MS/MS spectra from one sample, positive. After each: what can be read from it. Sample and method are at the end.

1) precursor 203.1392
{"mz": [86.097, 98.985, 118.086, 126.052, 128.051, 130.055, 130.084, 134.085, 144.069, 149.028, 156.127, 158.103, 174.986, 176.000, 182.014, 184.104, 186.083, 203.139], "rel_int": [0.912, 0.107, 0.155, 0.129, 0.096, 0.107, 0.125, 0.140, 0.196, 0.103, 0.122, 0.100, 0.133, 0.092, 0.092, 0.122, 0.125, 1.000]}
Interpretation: Ion formula probably C9H19N2O3+. It comes off at 28 s.

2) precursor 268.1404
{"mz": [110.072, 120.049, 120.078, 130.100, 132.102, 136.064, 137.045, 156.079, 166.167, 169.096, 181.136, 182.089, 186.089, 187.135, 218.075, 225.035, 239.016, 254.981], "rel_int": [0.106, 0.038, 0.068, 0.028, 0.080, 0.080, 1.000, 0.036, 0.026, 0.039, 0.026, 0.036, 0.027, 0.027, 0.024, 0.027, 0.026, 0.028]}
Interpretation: By mass alone: 132.102 C6H14NO2+. It comes off at 29 s.

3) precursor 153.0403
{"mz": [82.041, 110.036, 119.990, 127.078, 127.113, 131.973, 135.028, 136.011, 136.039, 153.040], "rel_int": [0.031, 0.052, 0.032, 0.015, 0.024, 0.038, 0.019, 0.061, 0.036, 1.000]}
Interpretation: The ion is C5H5N4O2+. It comes off at 31 s.

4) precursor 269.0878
{"mz": [102.054, 110.070, 120.081, 129.103, 131.129, 136.064, 137.046, 138.047, 139.050, 152.058, 152.985, 153.032, 166.095, 197.059, 206.087, 216.986, 244.989, 250.111], "rel_int": [0.035, 0.044, 0.042, 0.050, 0.033, 0.114, 1.000, 0.095, 0.033, 0.120, 0.031, 0.030, 0.033, 0.141, 0.036, 0.052, 0.053, 0.046], "annotation": ["", "C5H8N3+", "C8H10N+", "", "", "C7H8N2O+•", "C5H5N4O+", "", "", "C7H8N2O2+•", "", "", "", "", "", "", "", ""]}
Interpretation: C10H13N4O5+; most likely C10H12N4O5 as [M+H]+. No structure assigned. Likely class: Purine nucleosides. Estimated probability 0.89. It comes off at 38 s.
Chance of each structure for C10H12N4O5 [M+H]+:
  Allopurinol riboside, OCC1OC(n2ncc3c(O)ncnc32)C(O)C1O (24%)
  2-(6-hydroxypurin-9-yl)oxane-3,4,5-triol, Oc1ncnc2c1ncn2C1OCC(O)C(O)C1O (4%)
  not listed (72%)

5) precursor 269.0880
{"mz": [104.054, 120.081, 121.085, 136.063, 137.045, 138.045, 152.058, 153.058, 165.052, 197.057, 205.030, 235.777, 250.080, 251.111, 253.132, 267.129], "rel_int": [0.023, 0.053, 0.021, 0.153, 1.000, 0.044, 0.088, 0.023, 0.029, 0.038, 0.023, 0.022, 0.029, 0.024, 0.022, 0.021], "annotation": ["", "C8H10N+", "", "C7H8N2O+•", "C5H5N4O+", "", "", "", "", "", "", "", "", "", "", ""]}
Interpretation: Tentatively Inosine, O=c1nc[nH]c2c1ncn2C1OC(CO)C(O)C1O (C10H12N4O5, [M+H]+). Estimated probability 0.70. It comes off at 39 s.
Chance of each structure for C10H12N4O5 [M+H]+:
  Inosine, O=c1nc[nH]c2c1ncn2C1OC(CO)C(O)C1O (70%)
  Allopurinol riboside, OCC1OC(n2ncc3c(O)ncnc32)C(O)C1O (11%)
  not listed (19%)

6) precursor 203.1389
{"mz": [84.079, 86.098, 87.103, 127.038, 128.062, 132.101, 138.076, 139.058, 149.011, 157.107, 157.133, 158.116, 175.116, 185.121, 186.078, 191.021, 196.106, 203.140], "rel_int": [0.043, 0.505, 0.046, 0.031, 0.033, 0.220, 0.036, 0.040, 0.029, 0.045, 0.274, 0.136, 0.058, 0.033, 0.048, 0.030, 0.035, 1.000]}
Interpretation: C9H19N2O3+; most likely C9H18N2O3 as [M+H]+. No structure assigned. It comes off at 35 s.

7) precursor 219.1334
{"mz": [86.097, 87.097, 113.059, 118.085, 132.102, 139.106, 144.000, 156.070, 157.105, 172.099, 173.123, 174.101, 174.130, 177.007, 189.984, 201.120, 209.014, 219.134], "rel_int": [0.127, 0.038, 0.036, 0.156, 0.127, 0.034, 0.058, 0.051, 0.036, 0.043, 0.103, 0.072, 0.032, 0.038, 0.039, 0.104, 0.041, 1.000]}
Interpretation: C9H19N2O4+; most likely C9H18N2O4 as [M+H]+. No structure assigned. It comes off at 29 s.

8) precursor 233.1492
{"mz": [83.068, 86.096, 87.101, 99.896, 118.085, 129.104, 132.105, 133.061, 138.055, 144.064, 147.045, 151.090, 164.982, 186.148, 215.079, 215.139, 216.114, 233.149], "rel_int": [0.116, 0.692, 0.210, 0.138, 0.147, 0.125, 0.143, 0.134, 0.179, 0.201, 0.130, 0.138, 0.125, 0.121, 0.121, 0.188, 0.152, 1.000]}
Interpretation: Ion formula probably C10H21N2O4+. It comes off at 32 s.

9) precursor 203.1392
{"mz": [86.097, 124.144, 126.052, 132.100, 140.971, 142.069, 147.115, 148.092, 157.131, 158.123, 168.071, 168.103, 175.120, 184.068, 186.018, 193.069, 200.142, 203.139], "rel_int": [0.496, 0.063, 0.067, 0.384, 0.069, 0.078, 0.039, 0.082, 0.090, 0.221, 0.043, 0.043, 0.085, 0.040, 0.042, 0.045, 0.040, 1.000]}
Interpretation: C9H19N2O3+; most likely C9H18N2O3 as [M+H]+. No structure assigned. It comes off at 34 s.

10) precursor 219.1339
{"mz": [86.097, 104.052, 110.067, 118.088, 126.084, 132.099, 136.900, 139.063, 173.129, 174.125, 186.122, 189.987, 197.066, 200.952, 201.086, 201.122, 202.123, 219.132], "rel_int": [0.262, 0.031, 0.021, 0.042, 0.022, 0.067, 0.018, 0.018, 0.150, 0.018, 0.033, 0.022, 0.019, 0.020, 0.023, 0.080, 0.039, 1.000], "annotation": ["C5H12N+", "", "", "", "", "", "", "", "C8H17N2O2+ loss of CH2O2", "", "", "", "", "", "", "C9H17N2O3+ loss of H2O", "", "C9H19N2O4+ (precursor)"]}
Interpretation: C9H19N2O4+; most likely C9H18N2O4 as [M+H]+. No structure assigned. Likely class: Carboxylic acids and derivatives. Estimated probability 0.83. It comes off at 31 s.
Chance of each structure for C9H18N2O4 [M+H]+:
  Serylleucine, CC(C)CC(NC(=O)C(N)CO)C(=O)O (19%)
  CC(C)CC(NC(=O)C(O)CN)C(=O)O (7%)
  not listed (74%)

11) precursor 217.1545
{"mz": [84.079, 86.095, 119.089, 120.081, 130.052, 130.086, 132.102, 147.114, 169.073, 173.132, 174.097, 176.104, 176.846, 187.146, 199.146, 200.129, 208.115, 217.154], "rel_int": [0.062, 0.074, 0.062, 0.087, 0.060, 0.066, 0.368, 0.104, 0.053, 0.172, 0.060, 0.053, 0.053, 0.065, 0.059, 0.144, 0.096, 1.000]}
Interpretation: C10H21N2O3+; most likely C10H20N2O3 as [M+H]+. No structure assigned. It comes off at 41 s.

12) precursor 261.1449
{"mz": [86.097, 118.087, 120.077, 129.106, 130.089, 143.123, 147.073, 147.115, 148.059, 171.112, 189.129, 197.126, 200.128, 214.148, 242.147, 243.130, 246.135, 261.146], "rel_int": [1.000, 0.080, 0.084, 0.118, 0.077, 0.168, 0.207, 0.089, 0.151, 0.450, 0.073, 0.073, 0.066, 0.065, 0.160, 0.128, 0.107, 0.613], "annotation": ["C5H12N+", "C5H12NO2+", "", "", "", "", "", "", "C5H10NO4+", "C8H15N2O2+ loss of C3H6O3", "", "", "C10H18NO3+ loss of CH3NO2", "", "", "", "", "C11H21N2O5+ (precursor)"]}
Interpretation: C11H21N2O5+; most likely C11H20N2O5 as [M+H]+. No structure assigned. Likely class: Carboxylic acids and derivatives. Estimated probability 0.82. It comes off at 39 s.

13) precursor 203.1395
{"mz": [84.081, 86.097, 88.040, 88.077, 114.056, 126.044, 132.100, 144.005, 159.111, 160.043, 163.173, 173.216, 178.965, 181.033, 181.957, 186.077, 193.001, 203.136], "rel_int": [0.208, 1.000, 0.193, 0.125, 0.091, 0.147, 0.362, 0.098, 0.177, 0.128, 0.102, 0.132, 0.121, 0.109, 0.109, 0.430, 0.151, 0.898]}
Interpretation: By mass alone: 88.040 C3H6NO2+, 84.081 C5H10N+. It comes off at 29 s.

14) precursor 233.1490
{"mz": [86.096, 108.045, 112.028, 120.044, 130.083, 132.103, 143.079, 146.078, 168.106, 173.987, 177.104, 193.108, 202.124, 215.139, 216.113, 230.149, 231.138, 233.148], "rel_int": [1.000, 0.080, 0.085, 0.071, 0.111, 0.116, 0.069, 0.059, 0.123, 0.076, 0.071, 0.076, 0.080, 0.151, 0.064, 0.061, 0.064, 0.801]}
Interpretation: Mass differences fit H2O to 215.139. By mass alone: 86.096 C5H12N+. Tentative formulas, best first: C10H21N2O4+ 0.34. It comes off at 35 s.

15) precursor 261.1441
{"mz": [84.082, 86.097, 118.082, 143.117, 147.077, 147.111, 148.064, 171.113, 197.129, 200.130, 222.100, 228.121, 234.135, 242.149, 243.134, 246.098, 246.135, 261.145], "rel_int": [0.111, 0.736, 0.082, 0.239, 0.109, 0.101, 0.149, 0.296, 0.111, 0.118, 0.054, 0.147, 0.053, 0.141, 0.162, 0.058, 0.254, 1.000], "annotation": ["", "C5H12N+", "", "C7H15N2O+", "C5H11N2O3+", "", "C8H8N2O+•", "C8H15N2O2+ loss of C3H6O3", "C10H17N2O2+ loss of CH2O2 + H2O", "", "", "", "", "", "C11H19N2O4+ loss of H2O", "", "", "C11H21N2O5+ (precursor)"]}
Interpretation: C11H21N2O5+; most likely C11H20N2O5 as [M+H]+. No structure assigned. Likely class: Carboxylic acids and derivatives. Estimated probability 0.72. It comes off at 40 s.

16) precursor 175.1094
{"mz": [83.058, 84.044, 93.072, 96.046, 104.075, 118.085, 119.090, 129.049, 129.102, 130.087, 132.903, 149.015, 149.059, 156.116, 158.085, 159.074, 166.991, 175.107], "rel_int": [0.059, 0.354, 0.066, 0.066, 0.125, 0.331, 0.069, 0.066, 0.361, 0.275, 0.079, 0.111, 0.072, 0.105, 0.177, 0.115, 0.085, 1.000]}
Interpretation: By mass alone: 130.087 C6H12NO2+, 129.102 C6H13N2O+. It comes off at 30 s.

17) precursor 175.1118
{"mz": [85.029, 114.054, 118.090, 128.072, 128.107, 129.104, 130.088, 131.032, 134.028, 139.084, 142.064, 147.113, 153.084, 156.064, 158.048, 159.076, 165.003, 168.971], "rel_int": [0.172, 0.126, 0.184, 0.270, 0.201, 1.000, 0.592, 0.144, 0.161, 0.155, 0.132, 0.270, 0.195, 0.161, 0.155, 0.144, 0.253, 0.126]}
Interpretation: Unassigned. It comes off at 27 s.

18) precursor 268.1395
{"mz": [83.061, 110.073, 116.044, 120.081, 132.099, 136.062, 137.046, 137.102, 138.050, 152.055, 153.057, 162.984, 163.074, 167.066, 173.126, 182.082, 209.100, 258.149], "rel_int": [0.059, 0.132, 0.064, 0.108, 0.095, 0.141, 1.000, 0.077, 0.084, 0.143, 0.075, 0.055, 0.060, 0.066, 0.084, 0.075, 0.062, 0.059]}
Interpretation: By mass alone: 83.061 C4H7N2+. It comes off at 33 s.

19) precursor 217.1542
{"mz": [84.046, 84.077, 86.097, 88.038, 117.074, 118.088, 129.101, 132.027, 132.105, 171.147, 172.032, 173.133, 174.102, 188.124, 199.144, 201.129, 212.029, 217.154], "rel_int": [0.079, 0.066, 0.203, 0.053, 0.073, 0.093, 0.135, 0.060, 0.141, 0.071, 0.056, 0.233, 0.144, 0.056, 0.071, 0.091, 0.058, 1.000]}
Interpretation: Ion formula probably C10H21N2O3+. This scan alone may not settle the call. It comes off at 39 s.

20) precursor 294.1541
{"mz": [97.031, 119.075, 120.082, 132.102, 138.057, 144.062, 162.055, 165.056, 166.085, 213.130, 230.137, 236.059, 247.110, 258.137, 276.103, 276.143, 277.148, 292.090], "rel_int": [0.123, 0.095, 0.199, 0.336, 0.210, 0.116, 0.104, 0.090, 0.234, 0.109, 0.161, 0.087, 0.144, 0.140, 0.161, 1.000, 0.194, 0.111], "annotation": ["", "", "", "C6H14NO2+", "", "", "C9H8NO2+", "", "C9H12NO2+", "", "", "", "", "", "", "C12H22NO6+ loss of H2O", "", ""]}
Interpretation: Ion formula probably C12H24NO7+. Estimated probability 0.87. It comes off at 28 s.

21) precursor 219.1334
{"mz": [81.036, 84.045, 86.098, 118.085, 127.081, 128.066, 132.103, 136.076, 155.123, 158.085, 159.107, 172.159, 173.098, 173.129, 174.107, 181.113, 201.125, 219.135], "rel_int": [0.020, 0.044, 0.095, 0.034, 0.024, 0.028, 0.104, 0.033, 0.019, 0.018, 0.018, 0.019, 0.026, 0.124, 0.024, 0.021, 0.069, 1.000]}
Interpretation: C9H19N2O4+; most likely C9H18N2O4 as [M+H]+. No structure assigned. It comes off at 32 s.

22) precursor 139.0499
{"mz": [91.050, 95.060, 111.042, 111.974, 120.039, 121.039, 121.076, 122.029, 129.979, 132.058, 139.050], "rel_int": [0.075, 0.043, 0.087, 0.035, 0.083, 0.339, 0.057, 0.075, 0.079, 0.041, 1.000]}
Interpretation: The ion is C6H7N2O2+. It comes off at 28 s.

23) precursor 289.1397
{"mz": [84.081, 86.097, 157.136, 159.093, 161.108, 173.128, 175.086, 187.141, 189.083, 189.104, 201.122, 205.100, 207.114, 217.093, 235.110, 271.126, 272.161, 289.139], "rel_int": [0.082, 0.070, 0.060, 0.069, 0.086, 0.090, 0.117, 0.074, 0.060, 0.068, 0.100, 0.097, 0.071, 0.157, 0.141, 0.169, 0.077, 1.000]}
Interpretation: By mass alone: 86.097 C5H12N+, 84.081 C5H10N+. It comes off at 39 s.

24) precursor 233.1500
{"mz": [86.096, 87.094, 88.039, 114.066, 130.089, 132.073, 142.075, 162.073, 170.081, 173.087, 184.069, 187.105, 192.024, 215.136, 216.114, 218.063, 218.777, 233.149], "rel_int": [0.924, 0.062, 0.128, 0.159, 0.109, 0.057, 0.076, 0.130, 0.078, 0.062, 0.059, 0.081, 0.092, 0.161, 0.123, 0.078, 0.059, 1.000], "annotation": ["C5H12N+", "", "C3H6NO2+", "", "", "", "", "", "C8H12NO3+ loss of C2H9NO", "", "", "", "", "", "", "", "", "C10H21N2O4+ (precursor)"]}
Interpretation: Ion formula probably C10H21N2O4+. Likely class: Carboxylic acids and derivatives. Estimated probability 0.59. It comes off at 33 s.

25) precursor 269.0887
{"mz": [120.081, 136.062, 137.046, 138.046, 152.058, 267.130], "rel_int": [0.049, 0.122, 1.000, 0.064, 0.133, 0.048], "annotation": ["C8H10N+", "", "C5H5N4O+ (*n1cnc2c(=O)nc[nH]c21)", "", "C7H8N2O2+•", ""]}
Interpretation: [M+H]+ of C10H12N4O5, probably Inosine, O=c1nc[nH]c2c1ncn2C1OC(CO)C(O)C1O. Likely class: Purine nucleosides. Estimated probability 0.89. It comes off at 41 s.
Chance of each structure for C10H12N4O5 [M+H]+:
  Inosine, O=c1nc[nH]c2c1ncn2C1OC(CO)C(O)C1O (89%)
  not listed (11%)

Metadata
Sample origin: Mus musculus
Instrument: Bruker impact HD (Q-TOF)
Preparation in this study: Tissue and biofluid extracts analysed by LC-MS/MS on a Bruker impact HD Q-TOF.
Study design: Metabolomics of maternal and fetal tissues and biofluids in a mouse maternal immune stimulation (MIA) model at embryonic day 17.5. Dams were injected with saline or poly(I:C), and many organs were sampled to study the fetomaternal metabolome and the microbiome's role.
Run details: time: embryonic day 17.5; treatment: saline (vehicle control)
Study: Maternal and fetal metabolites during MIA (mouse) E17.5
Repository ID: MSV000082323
